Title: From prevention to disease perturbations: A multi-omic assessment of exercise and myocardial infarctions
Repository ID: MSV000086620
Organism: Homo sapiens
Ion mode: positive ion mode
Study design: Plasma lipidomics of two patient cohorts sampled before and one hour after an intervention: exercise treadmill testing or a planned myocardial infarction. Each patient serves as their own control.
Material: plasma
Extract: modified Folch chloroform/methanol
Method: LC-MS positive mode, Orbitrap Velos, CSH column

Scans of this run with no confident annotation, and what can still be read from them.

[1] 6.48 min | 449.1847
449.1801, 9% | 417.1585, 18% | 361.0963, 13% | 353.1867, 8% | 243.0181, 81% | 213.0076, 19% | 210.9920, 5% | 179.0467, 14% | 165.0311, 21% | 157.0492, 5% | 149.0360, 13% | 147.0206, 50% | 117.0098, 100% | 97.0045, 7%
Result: Mass differences fit CH4O to 417.1585. Best ion formula, uncertain: C20H35O7P2+. Estimated probability 0.58.

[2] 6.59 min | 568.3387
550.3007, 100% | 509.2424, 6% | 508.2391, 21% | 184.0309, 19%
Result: Ion formula C30H51NO7P+; adduct and structure open. A better scan would help confirm this.

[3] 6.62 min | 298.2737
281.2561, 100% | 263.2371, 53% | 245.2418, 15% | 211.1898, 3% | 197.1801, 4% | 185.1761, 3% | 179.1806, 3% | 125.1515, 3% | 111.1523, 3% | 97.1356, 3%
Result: Mass differences fit H2O + NH3 to 263.2371. Best ion formula, uncertain: C18H36NO2+. A better scan would help confirm this. Some main peaks are unassigned, so the spectrum may be mixed.

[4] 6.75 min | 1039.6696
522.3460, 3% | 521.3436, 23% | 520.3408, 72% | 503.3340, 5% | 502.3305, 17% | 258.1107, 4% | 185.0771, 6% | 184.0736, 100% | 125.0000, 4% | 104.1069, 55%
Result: Best ion formula, uncertain: C52H101N2O14P2+. Estimated probability 0.84.

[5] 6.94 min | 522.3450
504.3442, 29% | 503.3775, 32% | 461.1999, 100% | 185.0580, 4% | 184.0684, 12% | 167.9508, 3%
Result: Ion formula C26H51NO7P+; adduct and structure open. The selected precursor is its M+2 isotope peak.

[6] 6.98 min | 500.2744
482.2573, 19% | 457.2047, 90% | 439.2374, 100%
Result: Ion formula C23H44NNaO7P+; adduct and structure open. A better scan would help confirm this. Some main peaks are unassigned, so the spectrum may be mixed.

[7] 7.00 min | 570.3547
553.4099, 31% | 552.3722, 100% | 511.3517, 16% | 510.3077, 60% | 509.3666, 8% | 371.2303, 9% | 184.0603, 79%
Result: Ion formula C30H53NO7P+; adduct and structure open. A better scan would help confirm this.

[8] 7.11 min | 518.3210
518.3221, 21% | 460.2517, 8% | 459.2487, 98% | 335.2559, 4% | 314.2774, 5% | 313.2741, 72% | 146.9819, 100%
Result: Mass differences fit C3H9N to 459.2487. Tentatively the lipid LPC 16:0 (C24H50NO7P, [M+Na]+). Estimated probability 0.64.

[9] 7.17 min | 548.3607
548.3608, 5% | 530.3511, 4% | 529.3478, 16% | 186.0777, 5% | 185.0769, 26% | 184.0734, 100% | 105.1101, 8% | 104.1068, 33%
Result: Tentatively the lipid LPC 20:3 (C28H52NO7P, [M+H]+). The selected precursor is its M+2 isotope peak. Estimated probability 0.61.

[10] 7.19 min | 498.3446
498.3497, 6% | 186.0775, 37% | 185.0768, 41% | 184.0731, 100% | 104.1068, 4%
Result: Best ion formula, uncertain: C24H51NO7P+. The selected precursor is its M+2 isotope peak. Estimated probability 0.73.

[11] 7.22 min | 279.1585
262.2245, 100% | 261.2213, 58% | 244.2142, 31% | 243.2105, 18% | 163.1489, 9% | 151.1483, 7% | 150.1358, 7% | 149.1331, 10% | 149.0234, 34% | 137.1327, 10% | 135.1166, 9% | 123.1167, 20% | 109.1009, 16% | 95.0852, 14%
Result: Ion C16H23O4+, likely [M+H]+ of C16H22O4; structure open.

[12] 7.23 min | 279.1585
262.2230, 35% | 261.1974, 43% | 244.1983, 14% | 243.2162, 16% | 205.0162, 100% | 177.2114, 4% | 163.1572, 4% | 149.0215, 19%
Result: Ion formula C16H23O4+; adduct and structure open. A better scan would help confirm this. Some main peaks are unassigned, so the spectrum may be mixed.

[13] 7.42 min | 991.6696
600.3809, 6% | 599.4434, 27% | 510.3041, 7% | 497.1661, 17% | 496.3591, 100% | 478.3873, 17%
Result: Ion formula C48H101N2O14P2+; adduct and structure open. A better scan would help confirm this. Estimated probability 0.95.

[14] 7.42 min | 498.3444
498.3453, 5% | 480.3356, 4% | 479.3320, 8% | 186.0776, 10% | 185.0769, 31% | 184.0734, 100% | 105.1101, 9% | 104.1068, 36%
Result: Best ion formula, uncertain: C24H51NO7P+. The selected precursor is its M+2 isotope peak. Estimated probability 0.54.

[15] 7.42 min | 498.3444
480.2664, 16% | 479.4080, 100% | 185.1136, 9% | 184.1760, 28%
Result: Best ion formula, uncertain: C24H51NO7P+. The selected precursor is its M+2 isotope peak.

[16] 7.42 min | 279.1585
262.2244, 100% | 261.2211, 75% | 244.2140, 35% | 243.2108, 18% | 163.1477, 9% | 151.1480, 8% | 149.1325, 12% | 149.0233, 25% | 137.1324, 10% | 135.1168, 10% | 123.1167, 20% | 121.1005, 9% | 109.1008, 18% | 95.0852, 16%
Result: Ion C16H23O4+, likely [M+H]+ of C16H22O4; structure open.

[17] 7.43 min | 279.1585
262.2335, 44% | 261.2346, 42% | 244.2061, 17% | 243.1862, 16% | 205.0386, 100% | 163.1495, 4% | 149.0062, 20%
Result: Ion formula C16H23O4+; adduct and structure open. A better scan would help confirm this. Some main peaks are unassigned, so the spectrum may be mixed.

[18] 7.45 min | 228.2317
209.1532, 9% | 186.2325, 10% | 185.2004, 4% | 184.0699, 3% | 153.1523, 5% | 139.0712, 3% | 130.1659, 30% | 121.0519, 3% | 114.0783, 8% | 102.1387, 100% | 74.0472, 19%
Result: Ion formula C14H30NO+; adduct and structure open. A better scan would help confirm this.

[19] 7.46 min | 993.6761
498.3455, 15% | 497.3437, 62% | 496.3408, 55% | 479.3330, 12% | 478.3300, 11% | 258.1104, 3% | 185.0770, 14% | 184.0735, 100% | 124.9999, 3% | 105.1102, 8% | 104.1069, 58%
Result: Best ion formula, uncertain: C48H101N2O14P2+. The selected precursor is its M+2 isotope peak. Estimated probability 0.84.

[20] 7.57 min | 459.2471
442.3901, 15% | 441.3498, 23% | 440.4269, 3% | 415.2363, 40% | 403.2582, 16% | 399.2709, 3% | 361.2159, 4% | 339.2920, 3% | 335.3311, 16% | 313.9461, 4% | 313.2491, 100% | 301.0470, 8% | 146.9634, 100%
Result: Best ion formula, uncertain: C21H41NaO7P+. A better scan would help confirm this.

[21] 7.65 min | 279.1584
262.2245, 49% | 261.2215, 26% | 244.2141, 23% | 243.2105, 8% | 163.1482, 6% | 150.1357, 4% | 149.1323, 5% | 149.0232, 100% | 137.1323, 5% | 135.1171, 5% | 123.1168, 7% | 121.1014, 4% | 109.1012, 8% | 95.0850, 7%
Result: Ion C16H23O4+, likely [M+H]+ of C16H22O4; structure open. Estimated probability 0.84.
Possible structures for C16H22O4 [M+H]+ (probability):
- Dibutyl phthalate, CCCCOC(=O)c1ccccc1C(=O)OCCCC 14%
- Diisobutyl phthalate, CC(C)COC(=O)c1ccccc1C(=O)OCC(C)C 11%
- MEHP, CCCCC(CC)COC(=O)c1ccccc1C(=O)O 4%
- Octyl hydrogen phthalate, CCCCCCCCOC(=O)c1ccccc1C(=O)O 3%
- not listed 68%

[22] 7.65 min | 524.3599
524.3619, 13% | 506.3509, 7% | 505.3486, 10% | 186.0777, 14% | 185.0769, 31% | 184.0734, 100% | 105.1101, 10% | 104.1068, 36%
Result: Best ion formula, uncertain: C26H53NO7P+. The selected precursor is its M+2 isotope peak. Estimated probability 0.76.

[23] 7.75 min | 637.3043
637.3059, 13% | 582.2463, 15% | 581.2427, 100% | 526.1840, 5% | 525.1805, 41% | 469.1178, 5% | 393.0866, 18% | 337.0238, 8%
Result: Mass differences fit C4H8 to 581.2427. Best ion formula, uncertain: C33H51O8P2+. Estimated probability 0.58.
Possible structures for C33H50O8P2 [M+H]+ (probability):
- CC(C)(C)c1ccc(OP2(=O)OCC3(CO2)COP(=O)(Oc2ccc(C(C)(C)C)cc2C(C)(C)C)OC3)c(C(C)(C)C)c1 47%
- not listed 53%

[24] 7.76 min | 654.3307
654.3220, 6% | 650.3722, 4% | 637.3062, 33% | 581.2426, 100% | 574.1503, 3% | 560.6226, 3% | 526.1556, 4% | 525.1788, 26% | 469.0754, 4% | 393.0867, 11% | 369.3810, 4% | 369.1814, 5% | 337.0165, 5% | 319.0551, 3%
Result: Mass differences fit NH3 to 637.3062. Best ion formula, uncertain: C33H54NO8P2+. Estimated probability 0.58.
Possible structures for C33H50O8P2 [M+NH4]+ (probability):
- CC(C)(C)c1ccc(OP2(=O)OCC3(CO2)COP(=O)(Oc2ccc(C(C)(C)C)cc2C(C)(C)C)OC3)c(C(C)(C)C)c1 33%
- not listed 67%

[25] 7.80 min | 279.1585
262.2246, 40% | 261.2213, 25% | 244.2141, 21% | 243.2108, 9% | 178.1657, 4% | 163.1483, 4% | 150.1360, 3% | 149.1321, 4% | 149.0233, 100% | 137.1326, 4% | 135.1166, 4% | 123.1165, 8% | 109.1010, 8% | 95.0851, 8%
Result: Tentatively Dibutyl phthalate, CCCCOC(=O)c1ccccc1C(=O)OCCCC or a related isomer (C16H22O4, [M+H]+). A better scan would help confirm this. Estimated probability 0.52.
Possible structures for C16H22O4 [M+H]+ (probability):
- Dibutyl phthalate, CCCCOC(=O)c1ccccc1C(=O)OCCCC 52%
- not listed 48%

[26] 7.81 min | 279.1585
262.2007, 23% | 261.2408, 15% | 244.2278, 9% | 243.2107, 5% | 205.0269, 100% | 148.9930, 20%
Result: Ion formula C16H23O4+; adduct and structure open. A better scan would help confirm this. Some main peaks are unassigned, so the spectrum may be mixed.

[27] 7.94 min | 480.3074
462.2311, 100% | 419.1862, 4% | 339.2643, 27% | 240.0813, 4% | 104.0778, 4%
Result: Best ion formula, uncertain: C23H47NO7P+. Some main peaks are unassigned, so the spectrum may be mixed.

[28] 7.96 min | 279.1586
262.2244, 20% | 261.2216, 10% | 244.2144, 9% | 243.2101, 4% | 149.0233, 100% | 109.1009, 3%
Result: Ion C16H23O4+, likely [M+H]+ of C16H22O4; structure open. A better scan would help confirm this. Estimated probability 0.87.
Possible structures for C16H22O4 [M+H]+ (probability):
- Dibutyl phthalate, CCCCOC(=O)c1ccccc1C(=O)OCCCC 11%
- Diisobutyl phthalate, CC(C)COC(=O)c1ccccc1C(=O)OCC(C)C 6%
- not listed 83%

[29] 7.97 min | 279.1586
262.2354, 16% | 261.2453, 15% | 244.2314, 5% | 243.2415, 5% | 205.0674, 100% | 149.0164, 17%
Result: Ion formula C16H23O4+; adduct and structure open. A better scan would help confirm this. Some main peaks are unassigned, so the spectrum may be mixed.
